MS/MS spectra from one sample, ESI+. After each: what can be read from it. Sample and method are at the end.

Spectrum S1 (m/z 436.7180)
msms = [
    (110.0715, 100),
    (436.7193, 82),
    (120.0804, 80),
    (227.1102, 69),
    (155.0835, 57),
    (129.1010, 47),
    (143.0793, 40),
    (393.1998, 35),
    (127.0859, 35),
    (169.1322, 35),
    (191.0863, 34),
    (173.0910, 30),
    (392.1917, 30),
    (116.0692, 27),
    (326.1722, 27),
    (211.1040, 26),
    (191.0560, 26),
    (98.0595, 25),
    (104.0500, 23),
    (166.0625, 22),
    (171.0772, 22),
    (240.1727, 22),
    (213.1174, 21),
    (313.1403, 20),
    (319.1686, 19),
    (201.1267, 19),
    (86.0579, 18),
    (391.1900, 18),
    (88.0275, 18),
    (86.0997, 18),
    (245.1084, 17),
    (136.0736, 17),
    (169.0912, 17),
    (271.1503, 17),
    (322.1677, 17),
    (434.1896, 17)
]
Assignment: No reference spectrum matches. Formula: undetermined. By mass alone: 120.0804 C8H10N+, 116.0692 C5H10NO2+, 104.0500 C7H6N+. Eluted at 59 s.

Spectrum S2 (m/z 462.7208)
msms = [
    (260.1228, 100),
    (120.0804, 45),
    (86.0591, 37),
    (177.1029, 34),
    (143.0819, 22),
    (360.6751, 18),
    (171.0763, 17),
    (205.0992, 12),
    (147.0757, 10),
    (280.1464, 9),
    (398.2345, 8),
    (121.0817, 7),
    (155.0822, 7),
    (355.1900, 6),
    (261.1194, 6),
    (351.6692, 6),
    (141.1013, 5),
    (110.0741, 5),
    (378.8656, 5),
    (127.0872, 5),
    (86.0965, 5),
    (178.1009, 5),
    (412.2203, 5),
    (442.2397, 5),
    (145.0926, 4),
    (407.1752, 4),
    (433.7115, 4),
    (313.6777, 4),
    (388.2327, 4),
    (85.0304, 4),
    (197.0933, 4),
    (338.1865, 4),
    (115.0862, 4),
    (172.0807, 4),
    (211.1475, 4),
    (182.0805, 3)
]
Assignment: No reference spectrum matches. Formula: undetermined. By mass alone: 147.0757 C5H11N2O3+, 120.0804 C8H10N+, 86.0591 C4H8NO+. Eluted at 125 s.

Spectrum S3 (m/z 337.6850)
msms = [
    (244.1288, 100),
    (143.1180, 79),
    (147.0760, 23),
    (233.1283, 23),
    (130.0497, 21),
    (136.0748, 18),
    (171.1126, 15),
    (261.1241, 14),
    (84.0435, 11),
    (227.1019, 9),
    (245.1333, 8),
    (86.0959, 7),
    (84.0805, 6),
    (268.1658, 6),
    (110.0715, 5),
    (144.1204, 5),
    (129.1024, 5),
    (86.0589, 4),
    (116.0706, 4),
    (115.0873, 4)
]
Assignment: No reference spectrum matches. Formula: undetermined. By mass alone: 130.0497 C5H8NO3+, 86.0959 C5H12N+, 84.0805 C5H10N+. Eluted at 139 s.

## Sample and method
Species named by the depositors: Homo sapiens
Acquired on: maXis
Preparation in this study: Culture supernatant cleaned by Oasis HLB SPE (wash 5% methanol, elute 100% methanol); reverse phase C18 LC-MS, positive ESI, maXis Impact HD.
Sample: strain: Fusobacterium periodonticum 1 A 54/D10; extract: SPE, 100% methanol elution; setting: anaerobic; medium: brain heart infusion broth; material: culture supernatant; method: C18 reverse phase, positive ESI, maXis Impact HD
Dataset: HMP cultures full set
MassIVE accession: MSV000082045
